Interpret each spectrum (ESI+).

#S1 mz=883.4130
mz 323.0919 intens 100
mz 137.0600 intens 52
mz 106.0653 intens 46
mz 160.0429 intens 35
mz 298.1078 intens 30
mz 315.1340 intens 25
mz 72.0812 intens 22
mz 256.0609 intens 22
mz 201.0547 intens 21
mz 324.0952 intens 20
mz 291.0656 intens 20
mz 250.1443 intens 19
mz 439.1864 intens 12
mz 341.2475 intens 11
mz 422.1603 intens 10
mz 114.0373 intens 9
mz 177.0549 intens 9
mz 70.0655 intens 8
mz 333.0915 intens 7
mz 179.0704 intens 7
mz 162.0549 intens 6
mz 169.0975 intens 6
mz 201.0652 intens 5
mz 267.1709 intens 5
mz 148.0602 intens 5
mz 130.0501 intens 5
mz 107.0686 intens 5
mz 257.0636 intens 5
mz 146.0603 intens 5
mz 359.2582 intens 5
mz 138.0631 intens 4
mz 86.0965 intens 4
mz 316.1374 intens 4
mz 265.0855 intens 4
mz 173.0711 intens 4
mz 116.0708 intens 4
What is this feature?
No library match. No confident formula. Low-mass fragments fit 169.0975 C8H13N2O2+, 137.0600 C8H9O2+, 106.0653 C7H8N+, 72.0812 C4H10N+, 70.0655 C4H8N+. Retention time: 3.4 min.

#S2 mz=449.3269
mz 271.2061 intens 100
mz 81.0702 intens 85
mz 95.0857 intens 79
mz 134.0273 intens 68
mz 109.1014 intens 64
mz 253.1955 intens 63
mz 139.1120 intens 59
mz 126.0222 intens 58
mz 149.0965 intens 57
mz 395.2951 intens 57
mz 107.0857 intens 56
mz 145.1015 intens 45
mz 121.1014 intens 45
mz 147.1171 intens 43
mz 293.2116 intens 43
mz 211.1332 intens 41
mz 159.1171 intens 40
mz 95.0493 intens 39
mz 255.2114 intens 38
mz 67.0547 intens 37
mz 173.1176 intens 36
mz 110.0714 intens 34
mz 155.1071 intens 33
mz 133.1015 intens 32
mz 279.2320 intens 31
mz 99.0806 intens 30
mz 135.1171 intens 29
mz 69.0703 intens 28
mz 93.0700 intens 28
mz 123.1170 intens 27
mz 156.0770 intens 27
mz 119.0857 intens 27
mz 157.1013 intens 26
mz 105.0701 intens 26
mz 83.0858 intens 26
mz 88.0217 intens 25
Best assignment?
Best ion formula, uncertain: C27H45O5+. Retention time: 3.4 min.
Peaks: 395.2951 C27H39O2+ (3 H2O lost); 293.2116 C18H29O3+; 279.2320 C18H31O2+; 271.2061 C19H27O+; 255.2114 C19H27+; 211.1332 C12H19O3+; 173.1176 C9H17O3+; 159.1171 C12H15+; 157.1013 C12H13+; 155.1071 C9H15O2+; 149.0965 C10H13O+; 147.1171 C11H15+; 145.1015 C11H13+; 139.1120 C9H15O+; 135.1171 C10H15+; 133.1015 C10H13+; 123.1170 C9H15+; 121.1014 C9H13+; 119.0857 C9H11+; 109.1014 C8H13+; 107.0857 C8H11+; 105.0701 C8H9+; 99.0806 C6H11O+; 95.0857 C7H11+; 95.0493 C6H7O+; 93.0700 C7H9+; 83.0858 C6H11+; 81.0702 C6H9+; 69.0703 C5H9+; 67.0547 C5H7+

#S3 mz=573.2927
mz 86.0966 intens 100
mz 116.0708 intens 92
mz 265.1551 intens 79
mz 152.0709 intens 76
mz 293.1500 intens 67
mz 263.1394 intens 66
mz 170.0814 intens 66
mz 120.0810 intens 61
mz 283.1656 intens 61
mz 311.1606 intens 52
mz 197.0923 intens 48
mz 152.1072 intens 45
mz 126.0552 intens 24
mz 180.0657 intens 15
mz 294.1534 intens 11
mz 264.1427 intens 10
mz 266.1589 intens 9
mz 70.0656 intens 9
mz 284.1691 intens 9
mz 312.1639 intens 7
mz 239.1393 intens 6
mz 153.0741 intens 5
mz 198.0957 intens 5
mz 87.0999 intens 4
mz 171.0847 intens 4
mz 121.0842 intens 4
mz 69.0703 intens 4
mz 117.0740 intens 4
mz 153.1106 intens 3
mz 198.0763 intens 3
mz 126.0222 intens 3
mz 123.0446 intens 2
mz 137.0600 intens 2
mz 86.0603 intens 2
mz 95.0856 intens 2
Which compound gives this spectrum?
Best ion formula, uncertain: C29H41N4O8+. This ion alone may not settle the call. Retention time: 3.4 min.
Peaks: 311.1606 C15H23N2O5+; 293.1500 C15H21N2O4+; 283.1656 C14H23N2O4+; 265.1551 C14H21N2O3+; 263.1394 C14H19N2O3+; 239.1393 C12H19N2O3+; 197.0923 C9H13N2O3+; 180.0657 C9H10NO3+; 170.0814 C8H12NO3+; 152.1072 C9H14NO+; 152.0709 C8H10NO2+; 126.0552 C6H8NO2+; 120.0810 C8H10N+; 116.0708 C5H10NO2+; 86.0966 C5H12N+; 70.0656 C4H8N+

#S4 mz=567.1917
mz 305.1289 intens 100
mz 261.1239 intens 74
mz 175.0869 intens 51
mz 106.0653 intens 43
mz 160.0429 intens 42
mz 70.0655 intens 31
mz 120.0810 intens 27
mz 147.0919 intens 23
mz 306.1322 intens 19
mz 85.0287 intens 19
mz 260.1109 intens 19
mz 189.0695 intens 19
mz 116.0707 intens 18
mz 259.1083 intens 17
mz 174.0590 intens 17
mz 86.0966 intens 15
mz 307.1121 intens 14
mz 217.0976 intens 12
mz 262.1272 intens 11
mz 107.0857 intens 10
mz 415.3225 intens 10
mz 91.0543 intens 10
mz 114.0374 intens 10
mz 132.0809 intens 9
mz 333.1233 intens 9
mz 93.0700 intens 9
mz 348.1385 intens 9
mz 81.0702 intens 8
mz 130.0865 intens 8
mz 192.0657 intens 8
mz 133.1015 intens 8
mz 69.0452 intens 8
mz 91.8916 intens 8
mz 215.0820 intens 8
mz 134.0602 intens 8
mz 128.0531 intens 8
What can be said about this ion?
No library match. Tentative formulas, best first: C28H31N4O7S+ 0.17. Low-mass fragments fit 147.0919 C9H11N2+, 133.1015 C10H13+, 132.0809 C9H10N+, 130.0865 C6H12NO2+, 120.0810 C8H10N+, 116.0707 C5H10NO2+, 107.0857 C8H11+, 106.0653 C7H8N+, 93.0700 C7H9+, 91.0543 C7H7+, 86.0966 C5H12N+, 85.0287 C4H5O2+, 81.0702 C6H9+, 70.0655 C4H8N+, 69.0452 C3H5N2+. Commonly read as 120.0810 (phenylalanine immonium), 70.0655 (proline immonium), though other structures fit. Retention time: 3.4 min.

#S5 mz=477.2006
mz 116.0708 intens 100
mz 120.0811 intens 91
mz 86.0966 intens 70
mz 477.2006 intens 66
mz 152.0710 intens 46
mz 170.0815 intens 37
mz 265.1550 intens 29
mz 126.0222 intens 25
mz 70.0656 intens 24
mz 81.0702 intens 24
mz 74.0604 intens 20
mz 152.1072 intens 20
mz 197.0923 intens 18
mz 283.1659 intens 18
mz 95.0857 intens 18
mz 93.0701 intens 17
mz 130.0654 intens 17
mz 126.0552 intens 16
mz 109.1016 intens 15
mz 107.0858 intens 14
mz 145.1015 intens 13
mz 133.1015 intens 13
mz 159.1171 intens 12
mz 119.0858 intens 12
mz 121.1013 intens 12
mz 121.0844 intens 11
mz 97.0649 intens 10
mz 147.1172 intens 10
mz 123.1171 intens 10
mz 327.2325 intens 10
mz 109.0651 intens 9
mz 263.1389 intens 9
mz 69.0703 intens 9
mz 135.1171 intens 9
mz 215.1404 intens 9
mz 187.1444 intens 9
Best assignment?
Ion C25H30N2NaO6+, likely [M+Na]+ of C25H30N2O6; structure open. Class: Cinnamic acids and derivatives. This ion alone may not settle the call. Retention time: 3.4 min.
Peaks: 477.2006 C25H30N2NaO6+ precursor; 283.1659 C14H23N2O4+; 265.1550 C14H21N2O3+; 263.1389 C14H19N2O3+; 215.1404 C13H20NaO+; 197.0923 C9H13N2O3+; 187.1444 C9H19N2O2+; 170.0815 C8H12NO3+; 159.1171 C12H15+; 152.1072 C9H14NO+; 152.0710 C8H10NO2+; 147.1172 C11H15+; 145.1015 C11H13+; 135.1171 C10H15+; 133.1015 C10H13+; 130.0654 C9H8N+; 126.0552 C6H8NO2+; 123.1171 C9H15+; 121.1013 C9H13+; 120.0811 C8H10N+; 119.0858 C9H11+; 116.0708 C5H10NO2+; 109.1016 C8H13+; 109.0651 C7H9O+; 107.0858 C8H11+; 97.0649 C6H9O+; 95.0857 C7H11+; 93.0701 C7H9+; 86.0966 C5H12N+; 81.0702 C6H9+; 74.0604 C3H8NO+; 70.0656 C4H8N+; 69.0703 C5H9+

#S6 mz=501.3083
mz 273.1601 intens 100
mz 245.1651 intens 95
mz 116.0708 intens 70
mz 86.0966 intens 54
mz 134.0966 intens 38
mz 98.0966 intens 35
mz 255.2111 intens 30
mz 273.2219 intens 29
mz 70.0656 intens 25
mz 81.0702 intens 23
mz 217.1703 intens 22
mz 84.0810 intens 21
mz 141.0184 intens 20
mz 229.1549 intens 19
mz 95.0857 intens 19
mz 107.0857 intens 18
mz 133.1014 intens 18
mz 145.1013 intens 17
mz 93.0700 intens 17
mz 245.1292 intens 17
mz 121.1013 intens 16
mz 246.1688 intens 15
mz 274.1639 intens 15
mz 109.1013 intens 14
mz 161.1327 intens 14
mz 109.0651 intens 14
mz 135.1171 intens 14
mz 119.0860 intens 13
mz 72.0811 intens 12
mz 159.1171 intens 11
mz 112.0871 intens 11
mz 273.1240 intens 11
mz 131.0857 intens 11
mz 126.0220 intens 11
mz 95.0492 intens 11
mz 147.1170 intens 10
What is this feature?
Best ion formula, uncertain: C27H41N4O5+. Retention time: 3.4 min.
Peaks: 273.2219 C19H29O+; 273.1601 C16H21N2O2+; 273.1240 C15H17N2O3+; 255.2111 C19H27+; 245.1651 C15H21N2O+; 245.1292 C14H17N2O2+; 229.1549 C11H21N2O3+; 217.1703 C14H21N2+; 161.1327 C12H17+; 159.1171 C12H15+; 147.1170 C11H15+; 145.1013 C11H13+; 141.0184 C6H5O4+; 135.1171 C10H15+; 134.0966 C9H12N+; 133.1014 C10H13+; 131.0857 C10H11+; 121.1013 C9H13+; 119.0860 C9H11+; 116.0708 C5H10NO2+; 112.0871 C5H10N3+; 109.1013 C8H13+; 109.0651 C7H9O+; 107.0857 C8H11+; 98.0966 C6H12N+; 95.0857 C7H11+; 95.0492 C6H7O+; 93.0700 C7H9+; 86.0966 C5H12N+; 84.0810 C5H10N+; 81.0702 C6H9+; 72.0811 C4H10N+; 70.0656 C4H8N+

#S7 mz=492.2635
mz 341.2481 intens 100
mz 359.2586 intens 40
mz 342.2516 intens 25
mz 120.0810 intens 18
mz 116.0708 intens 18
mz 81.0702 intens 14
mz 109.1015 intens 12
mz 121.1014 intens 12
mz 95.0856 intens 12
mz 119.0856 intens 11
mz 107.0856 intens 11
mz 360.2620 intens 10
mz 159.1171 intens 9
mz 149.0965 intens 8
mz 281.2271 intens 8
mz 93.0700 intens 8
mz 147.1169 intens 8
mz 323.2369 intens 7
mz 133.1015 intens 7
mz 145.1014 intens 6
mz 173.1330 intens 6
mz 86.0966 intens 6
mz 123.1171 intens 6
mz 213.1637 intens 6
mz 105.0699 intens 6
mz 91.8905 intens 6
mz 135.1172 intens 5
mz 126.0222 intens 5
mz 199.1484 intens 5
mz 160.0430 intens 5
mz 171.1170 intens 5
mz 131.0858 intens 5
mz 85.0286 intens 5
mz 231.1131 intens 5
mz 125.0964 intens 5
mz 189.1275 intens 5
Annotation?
Ion C23H42NO8S+, likely [M+NH4]+ of C23H38O8S; structure open. Retention time: 3.4 min.

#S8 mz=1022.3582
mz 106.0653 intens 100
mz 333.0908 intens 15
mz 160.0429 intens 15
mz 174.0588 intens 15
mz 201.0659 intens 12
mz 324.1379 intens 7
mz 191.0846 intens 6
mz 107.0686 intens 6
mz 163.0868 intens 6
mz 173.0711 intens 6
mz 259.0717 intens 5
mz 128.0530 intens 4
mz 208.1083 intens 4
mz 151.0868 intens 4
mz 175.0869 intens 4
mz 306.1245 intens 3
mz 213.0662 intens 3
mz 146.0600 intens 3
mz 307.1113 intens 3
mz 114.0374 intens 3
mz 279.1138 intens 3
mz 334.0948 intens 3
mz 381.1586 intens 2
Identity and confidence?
[M+H]+ of C47H59N9O11S3; a weak lead is CC1(C)SC(CNC(=O)C(NC(=O)C(NC(=O)C(NC(=O)C(NC(=O)C(N)c2ccccc2)C2NC(C(=O)O)C(C)(C)S2)c2ccccc2)C2NC(C(=O)O)C(C)(C)S2)c2ccccc2)NC1C(=O)O or something close to it. Retention time: 3.4 min.
Peaks: 191.0846 C7H15N2O2S+; 174.0588 C7H12NO2S+; 173.0711 C10H9N2O+; 163.0868 C9H11N2O+; 160.0429 C6H10NO2S+; 128.0530 C6H10NS+; 106.0653 C7H8N+
Structure candidates for C47H59N9O11S3 [M+H]+, most likely first: 0.50 CC1(C)SC(CNC(=O)C(NC(=O)C(NC(=O)C(NC(=O)C(NC(=O)C(N)c2ccccc2)C2NC(C(=O)O)C(C)(C)S2)c2ccccc2)C2NC(C(=O)O)C(C)(C)S2)c2ccccc2)NC1C(=O)O; 0.50 something else

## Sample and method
Source: Mus musculus
MS platform: Q Exactive
Material: feces
Method: C18 positive mode DDA Q Exactive
Data set: Maternal Infant Mouse Antibiotics
